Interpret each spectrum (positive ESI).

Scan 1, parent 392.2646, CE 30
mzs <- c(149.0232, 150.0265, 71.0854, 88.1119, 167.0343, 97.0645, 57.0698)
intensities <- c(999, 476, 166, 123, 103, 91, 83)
ann <- c("C8H5O3+", NA, "C5H11+", "C5H14N+", "C8H7O4+", "C6H9O+", "C4H9+")
ID: Best ion formula, uncertain: C19H38NO7+. This ion alone may not settle the call. The spectrum may be mixed. RT = 12.7 min

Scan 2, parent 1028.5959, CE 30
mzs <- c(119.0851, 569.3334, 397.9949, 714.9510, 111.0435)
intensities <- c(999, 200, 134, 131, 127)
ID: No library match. No formula scored well. Small ions: 119.0851 C9H11+, 111.0435 C6H7O2+. RT = 12.8 min

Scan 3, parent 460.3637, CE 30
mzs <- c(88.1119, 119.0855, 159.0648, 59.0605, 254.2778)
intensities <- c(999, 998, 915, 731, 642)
ann <- c(NA, "C9H11+", "C7H11O4+", NA, NA)
ID: Composition C25H50NO6+; not identified further. Likely class: Glycerolipids. This scan alone may not settle the call. The spectrum may be mixed. RT = 12.8 min

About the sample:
Organism or sample type: Caenorhabditis elegans
Mass spectrometer: Thermo Orbitrap ID-X Tribrid
Method: positive mode lipidomics, C18
Medium: NGM plates with OP50, 51 mM NaCl
Time: day 1 adult
Genotype: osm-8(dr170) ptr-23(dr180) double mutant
Material: whole worms (day 1 adults)
Sample metadata: sample source: C.Elegans tissue
Study: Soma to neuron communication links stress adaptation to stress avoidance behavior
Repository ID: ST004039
